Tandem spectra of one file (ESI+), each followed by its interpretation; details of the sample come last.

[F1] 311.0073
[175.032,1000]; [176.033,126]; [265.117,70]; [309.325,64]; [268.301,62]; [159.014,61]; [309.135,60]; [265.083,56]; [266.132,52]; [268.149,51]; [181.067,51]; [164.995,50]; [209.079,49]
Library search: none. Ranked ion formulas (unconfirmed): C10H7N4O6S+ 0.19. tR 720 s.

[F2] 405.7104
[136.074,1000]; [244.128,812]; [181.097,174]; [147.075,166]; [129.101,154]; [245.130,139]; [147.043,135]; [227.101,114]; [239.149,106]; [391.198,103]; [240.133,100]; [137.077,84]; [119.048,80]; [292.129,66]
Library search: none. No confident formula. Low-mass fragments fit 147.075 C5H11N2O3+. tR 225 s.

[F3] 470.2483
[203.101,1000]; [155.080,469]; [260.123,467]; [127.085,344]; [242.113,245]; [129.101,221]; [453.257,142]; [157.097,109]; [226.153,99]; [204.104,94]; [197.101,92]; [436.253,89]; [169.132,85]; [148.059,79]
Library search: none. Ranked ion formulas (unconfirmed): C22H36N3O8+ 0.17. tR 212 s.

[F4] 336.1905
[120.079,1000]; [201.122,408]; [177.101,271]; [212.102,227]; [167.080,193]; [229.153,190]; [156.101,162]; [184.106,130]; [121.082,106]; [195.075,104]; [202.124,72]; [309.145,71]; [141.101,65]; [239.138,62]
Tentative composition C18H22N7+. This spectrum alone may not be enough to confirm it. tR 272 s.

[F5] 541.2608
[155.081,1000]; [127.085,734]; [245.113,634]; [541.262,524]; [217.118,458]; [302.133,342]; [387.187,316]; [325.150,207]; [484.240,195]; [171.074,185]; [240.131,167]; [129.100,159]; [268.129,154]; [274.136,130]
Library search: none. No confident formula. tR 105 s.

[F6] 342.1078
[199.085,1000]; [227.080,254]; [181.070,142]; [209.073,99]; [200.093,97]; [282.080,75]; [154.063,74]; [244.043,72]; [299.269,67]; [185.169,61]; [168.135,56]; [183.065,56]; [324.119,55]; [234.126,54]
Ion C17H16N3O5+, likely [M+H]+ of C17H15N3O5; structure open. This scan alone may not settle the call. tR 499 s.
Ranked candidates for C17H15N3O5 [M+H]+: Cc1nc(C(=O)NC(CC(=O)O)C(=O)O)cc2c1[nH]c1ccccc12 (in silico) 0.14; other 0.86
Peaks: 154.063 C11H8N+; 199.085 C12H11N2O+; 227.080 C13H11N2O2+

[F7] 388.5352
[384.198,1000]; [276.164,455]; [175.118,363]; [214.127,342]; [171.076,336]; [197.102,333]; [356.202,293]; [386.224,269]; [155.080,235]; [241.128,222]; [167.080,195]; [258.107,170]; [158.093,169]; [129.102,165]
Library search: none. No confident formula. Low-mass fragments fit 129.102 C6H13N2O+. tR 113 s.

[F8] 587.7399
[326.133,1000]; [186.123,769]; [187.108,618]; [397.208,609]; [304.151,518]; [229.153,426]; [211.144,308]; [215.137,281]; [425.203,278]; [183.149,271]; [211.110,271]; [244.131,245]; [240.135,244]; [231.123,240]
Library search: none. No confident formula. tR 393 s.

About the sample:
Sample origin: Staphylococcus aureus
MS platform: maXis
Run details: medium: BHI liquid medium; setting: anaerobic culture; strain: JE2; method: C18 reversed phase, ESI positive, maXis Q-TOF; treatment: monoculture; material: culture supernatant XAD16 extract
Project: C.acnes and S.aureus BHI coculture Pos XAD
